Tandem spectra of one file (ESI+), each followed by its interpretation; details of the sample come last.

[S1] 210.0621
mz 57.0703 intensity 7
mz 70.0654 intensity 11 [C4H8N+]
mz 72.0810 intensity 7
mz 84.0445 intensity 5 [C4H6NO+]
mz 84.0808 intensity 10
mz 86.0964 intensity 18
mz 120.0808 intensity 14
mz 126.0236 intensity 13
mz 129.1041 intensity 6
mz 154.0724 intensity 18 [C5H8N5O+]
mz 164.1070 intensity 27
mz 165.0404 intensity 8 [C6H5N4O2+]
mz 182.0674 intensity 100 [C6H8N5O2+]
mz 183.0731 intensity 8
mz 186.9704 intensity 5
mz 210.0632 intensity 65 [C7H8N5O3+ precursor]
ID: Best ion formula, uncertain: C7H8N5O3+. This spectrum alone may not be enough to confirm it. (p = 0.70). Retention 0.6 min.
Possible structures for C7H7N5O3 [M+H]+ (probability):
  2-amino-8-methyl-3,5-dihydropteridine-4,6,7-trione, Cn1c(=O)c(=O)[nH]c2c(=O)[nH]c(N)nc21, p=0.12
  2-amino-3-methyl-5,8-dihydropteridine-4,6,7-trione, Cn1c(N)nc2[nH]c(=O)c(=O)[nH]c2c1=O, p=0.05
  not listed, p=0.83

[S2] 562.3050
mz 86.0965 intensity 17
mz 95.0855 intensity 8 [C7H11+]
mz 123.0807 intensity 6 [C8H11O+]
mz 126.0236 intensity 7
mz 133.1014 intensity 6 [C10H13+]
mz 136.0759 intensity 6
mz 145.1032 intensity 7 [C8H17S+]
mz 147.1167 intensity 6 [C11H15+]
mz 159.1188 intensity 9
mz 229.1586 intensity 14 [C16H21O+]
mz 243.1737 intensity 10 [C17H23O+]
mz 269.1889 intensity 7 [C19H25O+]
mz 319.2258 intensity 8 [C20H31O3+]
mz 393.2788 intensity 14
mz 411.2895 intensity 37 [C24H43O3S+]
mz 412.2926 intensity 11
mz 429.3001 intensity 100 [C24H45O4S+]
mz 430.3034 intensity 33
ID: Likely formula C27H44O9S ([M+NH4]+, ion C27H48NO9S+). Likely class: Steroids and steroid derivatives. (p = 0.75). Retention 3.7 min.

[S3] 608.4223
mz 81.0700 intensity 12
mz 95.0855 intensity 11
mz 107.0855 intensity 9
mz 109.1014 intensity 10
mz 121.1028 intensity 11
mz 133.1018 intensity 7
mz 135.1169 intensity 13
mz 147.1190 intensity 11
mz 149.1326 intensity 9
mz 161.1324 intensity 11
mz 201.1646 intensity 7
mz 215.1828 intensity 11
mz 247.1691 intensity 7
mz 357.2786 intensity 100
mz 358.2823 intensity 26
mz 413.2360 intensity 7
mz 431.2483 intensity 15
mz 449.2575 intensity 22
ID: Low-mass fragments fit 161.1324 C12H17+, 149.1326 C11H17+, 135.1169 C10H15+, 133.1018 C10H13+, 109.1014 C8H13+, 107.0855 C8H11+, 95.0855 C7H11+, 81.0700 C6H9+. Retention 5.0 min.

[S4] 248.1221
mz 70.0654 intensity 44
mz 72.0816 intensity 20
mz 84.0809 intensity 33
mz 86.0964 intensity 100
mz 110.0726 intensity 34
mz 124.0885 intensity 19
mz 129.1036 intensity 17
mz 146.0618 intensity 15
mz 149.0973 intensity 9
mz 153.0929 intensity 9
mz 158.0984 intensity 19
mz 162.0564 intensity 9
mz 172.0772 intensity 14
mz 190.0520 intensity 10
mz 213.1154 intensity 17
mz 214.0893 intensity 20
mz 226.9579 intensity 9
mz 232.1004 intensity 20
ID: Low-mass fragments fit 86.0964 C5H12N+, 84.0809 C5H10N+, 70.0654 C4H8N+. Commonly read as 86.0964 (leucine or isoleucine immonium), 84.0809 (lysine or pipecolate immonium), 70.0654 (proline immonium), though other structures fit. Retention 1.6 min.

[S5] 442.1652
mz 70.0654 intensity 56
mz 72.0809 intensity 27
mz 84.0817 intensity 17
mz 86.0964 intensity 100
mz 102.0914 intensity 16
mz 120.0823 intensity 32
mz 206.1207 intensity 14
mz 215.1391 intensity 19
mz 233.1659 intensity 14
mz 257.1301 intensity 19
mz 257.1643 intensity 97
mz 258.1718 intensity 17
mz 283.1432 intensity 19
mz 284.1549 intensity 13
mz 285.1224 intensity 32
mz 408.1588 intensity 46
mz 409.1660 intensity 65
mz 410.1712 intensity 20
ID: Low-mass fragments fit 86.0964 C5H12N+, 84.0817 C5H10N+, 72.0809 C4H10N+, 70.0654 C4H8N+. Commonly read as 86.0964 (leucine or isoleucine immonium), 84.0817 (lysine or pipecolate immonium), 70.0654 (proline immonium), though other structures fit. Tentative formulas, best first: C19H28N3O7S+ (91% of fragment height). Retention 2.5 min.

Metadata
Organism or sample type: Mus musculus
Acquired on: Q-Exactive
Preparation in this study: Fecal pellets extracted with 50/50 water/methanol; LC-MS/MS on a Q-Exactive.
Setting: On counter
Dose: 8 weeks
Genotype: LDLR knockout
Cage: 4
Material: feces
Time: collection 6
Extract: 50/50 water/methanol
Medium: high-fat diet
Treatment: room air control
Latitude and longitude as deposited: 32.84 N, 117.26 W
Project: Mouse Fecal Metabolites
Keywords: Mouse, Fecal, Feces
Accession: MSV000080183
